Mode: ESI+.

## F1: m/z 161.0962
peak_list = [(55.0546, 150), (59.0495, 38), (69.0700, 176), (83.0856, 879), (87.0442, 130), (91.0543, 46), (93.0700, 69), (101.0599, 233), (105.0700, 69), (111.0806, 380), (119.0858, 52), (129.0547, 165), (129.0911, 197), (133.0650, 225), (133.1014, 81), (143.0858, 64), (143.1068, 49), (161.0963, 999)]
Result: Ion formula C11H13O+; adduct and structure open. May be an in-source fragment. tR 12.9 min.

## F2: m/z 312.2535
peak_list = [(59.0495, 63, "C3H7O+"), (84.0445, 18, "C4H6NO+"), (100.1122, 140, "C6H14N+"), (103.0755, 196, "C5H11O2+"), (117.0916, 18, "C6H13O2+ loss of C12H21NO"), (154.1230, 70, "C9H16NO+ loss of C9H18O2"), (161.1174, 56, "C8H17O3+ loss of C10H17N"), (172.1334, 125, "C9H18NO2+ loss of C9H16O"), (202.1593, 43), (207.1622, 67, "C13H21NO+•"), (219.1481, 22), (254.2119, 176, "C15H28NO2+ loss of C3H6O"), (266.1756, 25), (277.1436, 29), (294.1704, 274), (295.2115, 68), (304.1742, 19), (312.2537, 999, "C18H34NO3+ precursor")]
Result: Ion formula probably C18H34NO3+. (p = 0.64). tR 13.0 min.

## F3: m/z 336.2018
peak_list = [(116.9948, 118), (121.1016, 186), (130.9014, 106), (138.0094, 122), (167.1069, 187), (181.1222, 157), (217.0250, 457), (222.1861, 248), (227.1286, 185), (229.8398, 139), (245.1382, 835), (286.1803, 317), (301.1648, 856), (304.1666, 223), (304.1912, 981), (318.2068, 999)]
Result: Losses from the precursor: H2O + NH3 to 301.1648, C3H9NO2 to 245.1382. No confident formula. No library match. tR 12.9 min.

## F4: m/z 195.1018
peak_list = [(89.0598, 442), (93.0701, 115, "C7H9+ loss of C4H6O3"), (95.0856, 181, "C7H11+ loss of C4H4O3"), (107.0856, 251, "C8H11+ loss of C3H4O3"), (121.1013, 315), (133.0862, 139), (135.0806, 225, "C9H11O+ loss of C2H4O2"), (135.1171, 211), (139.0754, 173, "C8H11O2+ loss of C3H4O"), (149.0544, 153), (149.0964, 346, "C10H13O+ loss of CH2O2"), (149.1328, 121), (163.0392, 843), (167.0704, 123, "C9H11O3+ loss of C2H4"), (177.0913, 500, "C11H13O2+ loss of H2O"), (177.1277, 215), (177.1640, 928), (195.1018, 999, "C11H15O3+ precursor")]
Result: Ion formula C11H15O3+; adduct and structure open. (p = 1.00). tR 13.2 min.

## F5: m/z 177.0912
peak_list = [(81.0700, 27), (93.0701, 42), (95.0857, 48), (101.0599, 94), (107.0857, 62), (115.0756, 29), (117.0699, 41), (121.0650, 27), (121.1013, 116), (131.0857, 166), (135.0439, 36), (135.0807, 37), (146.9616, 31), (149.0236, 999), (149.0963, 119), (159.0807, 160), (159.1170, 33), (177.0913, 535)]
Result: Ion formula C11H13O2+; adduct and structure open. tR 13.0 min.

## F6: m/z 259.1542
peak_list = [(83.0857, 137, "C6H11+ loss of C7H12O5"), (97.1014, 552, "C7H13+ loss of C6H10O5"), (99.0442, 95, "C5H7O2+ loss of C8H16O3"), (101.0598, 95, "C5H9O2+ loss of C8H14O3"), (107.0858, 223, "C8H11+ loss of C5H12O5"), (111.0441, 185, "C6H7O2+ loss of C7H16O3"), (125.0963, 961, "C8H13O+ loss of C5H10O4"), (127.0756, 358, "C7H11O2+ loss of C6H12O3"), (129.0549, 338, "C6H9O3+ loss of C7H14O2"), (135.0806, 195, "C9H11O+ loss of C4H12O4"), (147.0654, 200, "C6H11O4+ loss of C7H12O"), (153.0911, 306, "C9H13O2+ loss of C4H10O3"), (171.1016, 114, "C9H15O3+ loss of C4H8O2"), (185.1174, 186, "C10H17O3+ loss of C3H6O2"), (189.1125, 629, "C9H17O4+ loss of C4H6O"), (203.1281, 599, "C10H19O4+ loss of C3H4O"), (209.1285, 153), (259.1551, 999, "C13H23O5+ precursor")]
Result: C13H23O5+; most likely C13H22O5 as [M+H]+. No structure assigned. (p = 0.81). tR 13.2 min.
Ranked candidates for C13H22O5 [M+H]+: COC(=O)CCCCCCCC(=O)OCC1CO1 (in silico), p=0.05; 9-[(3-methyloxiran-2-yl)methoxy]-9-oxononanoic acid, CC1OC1COC(=O)CCCCCCCC(=O)O, p=0.04; 10-(oxiran-2-ylmethoxy)-10-oxodecanoic acid, O=C(O)CCCCCCCCC(=O)OCC1CO1, p=0.03; something else, p=0.88

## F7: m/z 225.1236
peak_list = [(71.0493, 129, "C4H7O+ loss of C7H10N2O2"), (99.0442, 999, "C5H7O2+ loss of C6H10N2O"), (107.0856, 296, "C8H11+ loss of C3H6N2O3"), (109.0650, 249, "C7H9O+ loss of C4H8N2O2"), (111.0806, 159, "C7H11O+ loss of C4H6N2O2"), (121.1012, 113), (123.0806, 220, "C8H11O+ loss of C3H6N2O2"), (123.1170, 130, "C9H15+ loss of C2H2N2O3"), (125.0962, 117, "C8H13O+ loss of C3H4N2O2"), (137.0963, 79, "C9H13O+ loss of C2H4N2O2"), (147.1170, 135), (149.0964, 212, "C10H13O+ loss of CH4N2O2"), (165.1277, 278), (167.1069, 633, "C10H15O2+ loss of CH2N2O"), (183.1382, 771), (189.1276, 195), (190.0865, 532, "C11H12NO2+ loss of H2O + NH3"), (207.1383, 455)]
Result: Ion formula probably C11H17N2O3+. This ion alone may not settle the call. (p = 0.82). tR 13.0 min.

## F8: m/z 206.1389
peak_list = [(83.0856, 32), (87.0442, 32), (88.0476, 24), (97.1013, 124, "C7H13+ loss of C2H7NO4"), (107.0857, 26), (125.0963, 280, "C8H13O+ loss of CH7NO3"), (135.0806, 22), (143.1068, 31), (153.0914, 30), (171.1017, 75, "C9H15O3+ loss of H2O + NH3"), (189.1124, 999, "C9H17O4+ loss of NH3")]
Result: Likely Azelaic acid, O=C(O)CCCCCCCC(=O)O (C9H16O4, [M+NH4]+). (p = 0.90). tR 13.1 min.
Ranked candidates for C9H16O4 [M+NH4]+: Azelaic acid, O=C(O)CCCCCCCC(=O)O, p=0.90; something else, p=0.10

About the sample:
Listed for the study as a whole: Synechococcus, environmental samples
Mass spectrometer: Q Exactive HF
Preparation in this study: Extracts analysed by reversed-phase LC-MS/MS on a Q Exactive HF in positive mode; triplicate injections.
Method: positive mode LC-MS/MS, Q Exactive HF
Material: algae extract
Data set: DOM Interlab-LCMS 2021 - Lab24
